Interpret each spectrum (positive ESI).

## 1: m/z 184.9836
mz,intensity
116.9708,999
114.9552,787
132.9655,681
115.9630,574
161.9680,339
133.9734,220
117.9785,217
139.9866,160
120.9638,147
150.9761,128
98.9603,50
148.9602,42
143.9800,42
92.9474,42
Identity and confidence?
Likely inorganic or metal-containing ion. Estimated probability 0.80. Retention 567 s.

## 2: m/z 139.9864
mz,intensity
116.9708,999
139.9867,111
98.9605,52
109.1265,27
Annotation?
Likely inorganic or metal-containing ion. A better scan would help confirm this. Estimated probability 0.78. Retention 571 s.

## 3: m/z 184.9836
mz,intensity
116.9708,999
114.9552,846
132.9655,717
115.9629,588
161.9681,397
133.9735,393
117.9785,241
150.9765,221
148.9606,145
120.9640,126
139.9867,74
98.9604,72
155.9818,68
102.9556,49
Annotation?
Likely inorganic or metal-containing ion. Estimated probability 0.80. Retention 577 s.

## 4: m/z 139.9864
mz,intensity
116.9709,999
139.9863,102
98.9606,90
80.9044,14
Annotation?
Likely inorganic or metal-containing ion. A better scan would help confirm this. Estimated probability 0.78. Retention 581 s.

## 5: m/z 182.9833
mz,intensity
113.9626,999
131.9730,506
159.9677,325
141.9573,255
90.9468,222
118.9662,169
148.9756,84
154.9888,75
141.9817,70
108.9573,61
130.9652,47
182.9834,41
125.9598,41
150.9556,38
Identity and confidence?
Probably not a sample metabolite as such: iron adduct ion, FeC5H7N2O2+. Estimated probability 0.91. Retention 586 s.

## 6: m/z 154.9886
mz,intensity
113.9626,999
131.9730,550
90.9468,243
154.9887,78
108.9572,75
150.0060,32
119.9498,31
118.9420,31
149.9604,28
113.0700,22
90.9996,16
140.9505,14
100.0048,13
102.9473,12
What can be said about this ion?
Likely inorganic or metal-containing ion. Estimated probability 0.80. Retention 587 s.

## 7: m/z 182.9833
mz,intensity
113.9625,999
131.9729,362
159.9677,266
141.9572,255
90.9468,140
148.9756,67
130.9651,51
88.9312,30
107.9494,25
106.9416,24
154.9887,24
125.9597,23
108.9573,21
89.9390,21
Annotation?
Likely inorganic or metal-containing ion. Estimated probability 0.80. Retention 592 s.

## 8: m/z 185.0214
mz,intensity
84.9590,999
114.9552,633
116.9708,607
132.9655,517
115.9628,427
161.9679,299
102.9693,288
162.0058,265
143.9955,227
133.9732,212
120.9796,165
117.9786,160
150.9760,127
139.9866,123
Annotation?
Likely inorganic or metal-containing ion. Estimated probability 0.80. Retention 593 s.

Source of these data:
Species: Homo sapiens
Mass spectrometer: Q Exactive
Preparation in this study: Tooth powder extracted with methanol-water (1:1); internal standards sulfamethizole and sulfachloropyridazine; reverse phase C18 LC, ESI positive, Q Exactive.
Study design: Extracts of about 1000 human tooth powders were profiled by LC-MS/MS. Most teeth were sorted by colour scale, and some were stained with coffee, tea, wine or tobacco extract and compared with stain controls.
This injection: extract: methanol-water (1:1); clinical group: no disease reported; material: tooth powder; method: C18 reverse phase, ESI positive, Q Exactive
Data set: phase2 1000 teeth
